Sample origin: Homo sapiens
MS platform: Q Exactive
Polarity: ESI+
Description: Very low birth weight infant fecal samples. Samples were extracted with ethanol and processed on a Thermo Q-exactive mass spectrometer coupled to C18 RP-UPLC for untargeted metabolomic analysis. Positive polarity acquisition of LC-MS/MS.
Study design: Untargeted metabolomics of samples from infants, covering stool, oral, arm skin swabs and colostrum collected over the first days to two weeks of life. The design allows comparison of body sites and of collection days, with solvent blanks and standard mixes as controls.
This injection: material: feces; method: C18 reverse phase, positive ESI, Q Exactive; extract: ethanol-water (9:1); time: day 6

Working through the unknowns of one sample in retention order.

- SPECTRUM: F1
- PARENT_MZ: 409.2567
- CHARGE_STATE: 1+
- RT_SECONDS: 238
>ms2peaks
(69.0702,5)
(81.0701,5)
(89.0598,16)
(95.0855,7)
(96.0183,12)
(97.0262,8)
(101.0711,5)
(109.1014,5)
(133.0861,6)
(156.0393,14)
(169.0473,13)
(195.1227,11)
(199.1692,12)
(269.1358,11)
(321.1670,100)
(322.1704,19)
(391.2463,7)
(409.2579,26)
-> By mass alone: 96.0183 C3H2N3O+, 95.0855 C7H11+, 89.0598 C4H9O2+, 81.0701 C6H9+, 69.0702 C5H9+. Commonly read as 89.0598 (polyethylene glycol unit), though other structures fit. Formula candidates: C19H33N6O4+, score 0.10. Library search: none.

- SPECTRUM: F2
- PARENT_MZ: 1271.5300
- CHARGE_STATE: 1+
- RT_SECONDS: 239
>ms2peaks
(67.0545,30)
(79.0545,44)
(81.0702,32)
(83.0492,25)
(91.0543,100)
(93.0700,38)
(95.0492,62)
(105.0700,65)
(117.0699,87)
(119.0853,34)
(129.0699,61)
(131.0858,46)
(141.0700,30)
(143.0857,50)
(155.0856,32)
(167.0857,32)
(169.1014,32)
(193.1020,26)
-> By mass alone: 169.1014 C13H13+, 155.0856 C12H11+, 143.0857 C11H11+, 141.0700 C11H9+, 131.0858 C10H11+, 129.0699 C10H9+, 119.0853 C9H11+, 117.0699 C9H9+, 105.0700 C8H9+, 93.0700 C7H9+, 91.0543 C7H7+, 81.0702 C6H9+, 79.0545 C6H7+, 67.0545 C5H7+. Commonly read as 91.0543 (benzyl or tropylium), though other structures fit. No confident formula. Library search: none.

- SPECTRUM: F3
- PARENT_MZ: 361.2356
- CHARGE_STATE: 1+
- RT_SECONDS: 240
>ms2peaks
(67.0546,6) C5H7+
(69.0702,8) C5H9+
(81.0701,11) C6H9+
(83.0857,15) C6H11+
(93.0700,9) C7H9+
(95.0856,11) C7H11+
(105.0336,6) C7H5O+
(107.0856,6) C8H11+
(109.1012,6) C8H13+
(111.0805,9) C7H11O+
(121.1011,6) C9H13+
(149.0599,8) C9H9O2+
(157.0863,10) C8H13O3+
(163.0757,8) C10H11O2+
(175.0967,43) C8H15O4+
(279.2320,12) C18H31O2+ loss of C2H3NaO2
(327.2530,11)
(361.2354,100) C20H34NaO4+ precursor
-> Ion C20H34NaO4+, likely [M+Na]+ of C20H34O4; structure open.

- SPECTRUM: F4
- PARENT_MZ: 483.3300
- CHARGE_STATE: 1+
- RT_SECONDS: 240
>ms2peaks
(57.0704,25) C4H9+
(81.0701,25) C6H9+
(83.0857,25) C6H11+
(89.0598,40)
(95.0856,35) C7H11+
(97.1013,31) C7H13+
(107.0856,22) C8H11+
(123.0805,43) C8H11O+
(125.0962,39) C8H13O+
(133.0859,26)
(180.9896,96)
(311.2572,66) C19H35O3+
(429.3003,67) C27H41O4+ loss of 3 H2O
(430.3040,25)
(447.3080,100) C27H43O5+ loss of 2 H2O
(448.3107,25)
(465.3208,64) C27H45O6+ loss of H2O
(466.3253,24)
-> Tentative composition C27H47O7+. This scan alone may not settle the call.

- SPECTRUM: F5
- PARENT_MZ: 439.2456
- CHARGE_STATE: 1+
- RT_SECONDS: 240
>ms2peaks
(55.0548,8) C4H7+
(57.0704,8) C4H9+
(59.0496,16) C3H7O+
(71.0859,7) C5H11+
(81.0701,5) C6H9+
(85.1013,8) C6H13+
(89.0598,15) C4H9O2+
(95.0856,5) C7H11+
(133.0861,9) C6H13O3+
(152.9949,16) C3H6O5P+
(162.9792,15) C4H4O5P+
(180.9898,100) C4H6O6P+
(199.0005,6) C4H8O7P+
(235.0367,14) C8H12O6P+
(237.0524,11) C8H14O6P+
(255.0632,5) C8H16O7P+
(311.1248,6) C12H24O7P+
(439.2461,13) C20H40O8P+ precursor
-> Ion C20H40O8P+, likely [M+H]+ of C20H39O8P; structure open.
Chance of each structure for C20H39O8P [M+H]+: 0.12 CCCCOC(=O)C(CC(=O)OCCCCO)P(=O)(OCCCC)OCCCC (in silico) | 0.03 CCCCOC(=O)C(CC(=O)OCC(O)CC)P(=O)(OCCCC)OCCCC (in silico) | 0.85 not listed

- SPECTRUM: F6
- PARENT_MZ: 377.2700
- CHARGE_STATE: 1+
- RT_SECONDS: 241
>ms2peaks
(67.0546,64) C5H7+
(79.0545,56) C6H7+
(81.0701,82) C6H9+
(91.0543,94) C7H7+
(93.0699,82) C7H9+
(95.0856,62) C7H11+
(105.0699,80) C8H9+
(117.0699,89) C9H9+
(119.0856,76) C9H11+
(129.0699,57) C10H9+
(131.0856,100) C10H11+
(145.1012,70) C11H13+
(169.1012,59) C13H13+
(183.1167,55) C14H15+
(267.2103,57) C20H27+
(285.2209,84) C20H29O+ loss of C3H8O3
(337.1043,80)
(377.2694,58) C23H37O4+ precursor
-> Likely the lipid MG 20:5 (C23H36O4, [M+H]+).

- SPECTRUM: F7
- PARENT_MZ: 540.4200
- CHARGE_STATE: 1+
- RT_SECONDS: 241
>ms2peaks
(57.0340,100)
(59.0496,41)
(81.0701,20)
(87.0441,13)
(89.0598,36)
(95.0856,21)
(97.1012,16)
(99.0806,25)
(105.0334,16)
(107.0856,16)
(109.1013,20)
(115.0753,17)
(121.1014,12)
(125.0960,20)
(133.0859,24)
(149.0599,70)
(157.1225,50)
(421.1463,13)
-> By mass alone: 121.1014 C9H13+, 109.1013 C8H13+, 107.0856 C8H11+, 97.1012 C7H13+, 95.0856 C7H11+, 89.0598 C4H9O2+, 87.0441 C4H7O2+, 81.0701 C6H9+, 59.0496 C3H7O+, 57.0340 C3H5O+. Commonly read as 89.0598 (polyethylene glycol unit), though other structures fit. No confident formula. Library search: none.

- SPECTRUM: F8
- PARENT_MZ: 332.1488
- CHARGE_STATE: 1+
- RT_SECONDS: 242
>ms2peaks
(105.0335,8) C7H5O+
(149.0597,100) C9H9O2+
(150.0630,10)
-> [M+NH4]+ of C18H18O5; best candidate, uncertain: Diethylene glycol dibenzoate, O=C(OCCOCCOC(=O)c1ccccc1)c1ccccc1.
Chance of each structure for C18H18O5 [M+NH4]+: 0.70 Diethylene glycol dibenzoate, O=C(OCCOCCOC(=O)c1ccccc1)c1ccccc1 | 0.30 not listed
